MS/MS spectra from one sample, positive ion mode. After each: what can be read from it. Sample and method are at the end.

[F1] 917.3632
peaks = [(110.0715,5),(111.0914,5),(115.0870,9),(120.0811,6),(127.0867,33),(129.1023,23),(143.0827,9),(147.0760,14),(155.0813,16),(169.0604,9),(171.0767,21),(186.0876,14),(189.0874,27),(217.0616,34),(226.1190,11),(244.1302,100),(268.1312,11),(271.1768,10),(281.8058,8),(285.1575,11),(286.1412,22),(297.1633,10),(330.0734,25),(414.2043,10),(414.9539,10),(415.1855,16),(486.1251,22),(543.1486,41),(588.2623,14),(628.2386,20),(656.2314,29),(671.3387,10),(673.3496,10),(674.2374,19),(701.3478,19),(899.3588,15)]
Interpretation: By mass alone: 171.0767 C7H11N2O3+, 169.0604 C7H9N2O3+, 147.0760 C5H11N2O3+, 129.1023 C6H13N2O+, 127.0867 C6H11N2O+, 120.0811 C8H10N+, 115.0870 C5H11N2O+, 111.0914 C6H11N2+, 110.0715 C5H8N3+. Formula: undetermined. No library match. Retention time: 3.1 min.

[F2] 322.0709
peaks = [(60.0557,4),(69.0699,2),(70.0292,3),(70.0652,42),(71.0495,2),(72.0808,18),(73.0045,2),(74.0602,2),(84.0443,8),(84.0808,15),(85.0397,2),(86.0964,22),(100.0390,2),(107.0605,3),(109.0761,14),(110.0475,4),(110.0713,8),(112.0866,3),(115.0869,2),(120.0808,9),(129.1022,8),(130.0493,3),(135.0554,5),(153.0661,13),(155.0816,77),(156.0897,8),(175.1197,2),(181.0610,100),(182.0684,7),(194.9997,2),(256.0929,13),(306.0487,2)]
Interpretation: Candidate ion formulas, none certain: C10H16N3O7S+ (100% of fragment height). If right, neutral C10H15N3O7S, [M+H]+. Assuming C10H16N3O7S+: main product ions: 256.0929 C10H14N3O5+, 181.0610 C8H9N2O3+, 155.0816 C7H11N2O2+, 153.0661 C7H9N2O2+, 135.0554 C7H7N2O+, 129.1022 C6H13N2O+, 120.0808 C8H10N+, 110.0713 C5H8N3+, 109.0761 C6H9N2+, 86.0964 C5H12N+, 84.0808 C5H10N+, 84.0443 C4H6NO+, 72.0808 C4H10N+, 70.0652 C4H8N+. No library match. Retention time: 3.2 min.

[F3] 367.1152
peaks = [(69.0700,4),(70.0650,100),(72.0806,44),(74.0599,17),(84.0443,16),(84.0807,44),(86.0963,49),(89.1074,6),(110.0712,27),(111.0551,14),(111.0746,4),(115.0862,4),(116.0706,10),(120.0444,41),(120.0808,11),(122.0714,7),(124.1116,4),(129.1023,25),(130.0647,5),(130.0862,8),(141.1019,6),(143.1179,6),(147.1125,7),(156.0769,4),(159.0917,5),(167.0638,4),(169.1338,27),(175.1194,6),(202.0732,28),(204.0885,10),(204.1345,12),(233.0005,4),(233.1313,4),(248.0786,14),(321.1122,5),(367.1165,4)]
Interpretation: Candidate ion formulas, none certain: C16H19N2O8+ (88% of fragment height); C17H15N6O4+ (91% of fragment height). If right, neutral C16H18N2O8, [M+H]+. Assuming C16H19N2O8+: fragment formulas: 159.0917 C10H11N2+, 141.1019 C7H13N2O+, 130.0862 C6H12NO2+, 130.0647 C9H8N+, 129.1023 C6H13N2O+, 124.1116 C8H14N+, 120.0808 C8H10N+, 120.0444 C7H6NO+, 116.0706 C5H10NO2+, 111.0551 C5H7N2O+, 89.1074 C4H13N2+, 86.0963 C5H12N+, 84.0807 C5H10N+, 84.0443 C4H6NO+, 74.0599 C3H8NO+, 72.0806 C4H10N+, 70.0650 C4H8N+. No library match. Retention time: 3.2 min.

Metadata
Species: Escherichia coli
Acquired on: Orbitrap ID-X
Method: Orbitrap ID-X LC-MS/MS
Extract: XAD resin
Data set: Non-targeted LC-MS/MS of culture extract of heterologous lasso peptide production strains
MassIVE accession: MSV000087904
